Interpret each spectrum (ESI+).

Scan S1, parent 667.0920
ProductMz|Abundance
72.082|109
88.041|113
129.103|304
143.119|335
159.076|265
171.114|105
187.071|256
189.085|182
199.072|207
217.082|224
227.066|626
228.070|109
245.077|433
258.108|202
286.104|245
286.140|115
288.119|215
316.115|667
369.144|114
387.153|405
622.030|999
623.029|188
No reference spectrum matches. Ranked ion formulas (unconfirmed): C19H25N8O15P2+, score 0.43. Fragments with one fitting formula: 159.076 C6H11N2O3+. tR 3.5 min.

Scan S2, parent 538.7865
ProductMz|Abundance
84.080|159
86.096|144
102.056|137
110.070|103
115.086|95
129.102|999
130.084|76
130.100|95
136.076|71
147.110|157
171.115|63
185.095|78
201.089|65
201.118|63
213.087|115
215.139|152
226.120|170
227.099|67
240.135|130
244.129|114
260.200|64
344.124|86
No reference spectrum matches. No confident formula. Fragments with one fitting formula: 136.076 C8H10NO+, 129.102 C6H13N2O+, 110.070 C5H8N3+, 102.056 C4H8NO2+, 86.096 C5H12N+, 84.080 C5H10N+. tR 3.7 min.

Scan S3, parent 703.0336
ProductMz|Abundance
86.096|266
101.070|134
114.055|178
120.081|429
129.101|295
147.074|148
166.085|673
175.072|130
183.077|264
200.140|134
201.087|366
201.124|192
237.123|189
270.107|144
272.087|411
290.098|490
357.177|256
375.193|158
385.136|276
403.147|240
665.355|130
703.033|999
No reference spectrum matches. No confident formula. Fragments with one fitting formula: 120.081 C8H10N+, 114.055 C5H8NO2+, 86.096 C5H12N+. tR 3.9 min.

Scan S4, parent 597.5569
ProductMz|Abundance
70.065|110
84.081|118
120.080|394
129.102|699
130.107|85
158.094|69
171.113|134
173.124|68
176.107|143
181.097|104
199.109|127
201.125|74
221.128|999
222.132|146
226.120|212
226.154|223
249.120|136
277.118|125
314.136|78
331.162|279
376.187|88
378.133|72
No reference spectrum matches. Ranked ion formulas (unconfirmed): C36H73N2O4+, score 0.31. Fragments with one fitting formula: 129.102 C6H13N2O+, 120.080 C8H10N+, 84.081 C5H10N+, 70.065 C4H8N+. tR 4.2 min.

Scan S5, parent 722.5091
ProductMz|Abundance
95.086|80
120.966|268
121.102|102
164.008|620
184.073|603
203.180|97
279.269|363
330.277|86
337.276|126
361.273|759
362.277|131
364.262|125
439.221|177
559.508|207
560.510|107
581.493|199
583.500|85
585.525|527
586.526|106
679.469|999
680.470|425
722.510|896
Best ion formula, uncertain: C39H74NNaO7P+. Likely class: Glycerophospholipids. (p = 0.89). tR 9.9 min.
Peak formulas, by exact mass: 95.086 C7H11+ | 121.102 C9H13+ | 164.008 C2H8NNaO4P+ | 279.269 C19H35O+ | 330.277 C20H37NNaO+ | 337.276 C24H35N+• | 361.273 C23H37O3+ | 439.221 C21H37NaO6P+ | 679.469 C37H69NaO7P+ | 722.510 C39H74NNaO7P+ precursor

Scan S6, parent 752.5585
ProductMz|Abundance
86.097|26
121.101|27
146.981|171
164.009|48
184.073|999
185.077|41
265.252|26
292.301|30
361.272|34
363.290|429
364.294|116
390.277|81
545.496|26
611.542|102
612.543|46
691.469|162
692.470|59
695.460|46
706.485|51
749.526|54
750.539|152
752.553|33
Best ion formula, uncertain: C43H79NO7P+. Likely class: Glycerophospholipids. (p = 0.84). tR 10.4 min.
Peak formulas, by exact mass: 363.290 C23H39O3+ | 752.553 C43H79NO7P+ precursor

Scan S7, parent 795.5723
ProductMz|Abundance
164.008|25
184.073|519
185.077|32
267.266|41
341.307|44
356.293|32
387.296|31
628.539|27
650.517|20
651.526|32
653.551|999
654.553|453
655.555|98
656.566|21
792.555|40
Ion formula C45H81NO8P+; adduct and structure open. Likely class: Glycerophospholipids. What was isolated is the M+1 isotope of that ion. (p = 0.98). tR 10.6 min.

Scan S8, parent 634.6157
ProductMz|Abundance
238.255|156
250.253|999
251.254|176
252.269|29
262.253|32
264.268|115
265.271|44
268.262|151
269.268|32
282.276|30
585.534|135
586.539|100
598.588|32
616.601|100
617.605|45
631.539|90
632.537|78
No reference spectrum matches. Ranked ion formulas (unconfirmed): C41H80NO3+, score 0.29. tR 10.9 min.

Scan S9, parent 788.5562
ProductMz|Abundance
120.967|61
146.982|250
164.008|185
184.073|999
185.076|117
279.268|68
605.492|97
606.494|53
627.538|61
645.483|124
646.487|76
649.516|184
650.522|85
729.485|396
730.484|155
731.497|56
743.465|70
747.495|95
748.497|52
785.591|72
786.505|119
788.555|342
Best ion formula, uncertain: C44H80NNaO7P+. Likely class: Glycerophospholipids. (p = 0.58). tR 11.2 min.
Peak formulas, by exact mass: 146.982 C2H5NaO4P+ | 164.008 C2H8NNaO4P+ | 279.268 C19H35O+ | 729.485 C41H71NaO7P+ | 731.497 C41H73NaO7P+ | 788.555 C44H80NNaO7P+ precursor

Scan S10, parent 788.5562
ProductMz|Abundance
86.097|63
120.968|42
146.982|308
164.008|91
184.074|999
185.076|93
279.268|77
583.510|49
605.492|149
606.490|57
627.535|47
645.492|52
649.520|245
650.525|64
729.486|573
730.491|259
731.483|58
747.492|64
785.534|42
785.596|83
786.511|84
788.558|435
Best ion formula, uncertain: C44H80NNaO7P+. Likely class: Glycerophospholipids. (p = 0.58). tR 11.6 min.
Peak formulas, by exact mass: 86.097 C5H12N+ | 120.968 C2H2O4P+ | 146.982 C2H5NaO4P+ | 164.008 C2H8NNaO4P+ | 279.268 C19H35O+ | 583.510 C39H67O3+ | 627.535 C41H71O4+ | 649.520 C43H69O4+ | 788.558 C44H80NNaO7P+ precursor

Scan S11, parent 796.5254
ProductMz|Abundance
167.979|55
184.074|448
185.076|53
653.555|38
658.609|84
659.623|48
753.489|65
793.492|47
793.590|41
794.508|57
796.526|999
Likely the lipid PC 34:2 (C42H80NO8P, [M+K]+). Another ion of the same compound would help confirm this. (p = 0.76). tR 13.0 min.

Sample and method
Source given for the study: food metagenome
Acquired on: maXis
Method: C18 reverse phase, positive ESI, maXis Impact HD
Extract: ethanol-water
Material: food
Study: GFOP - Food - Plate1-26;28
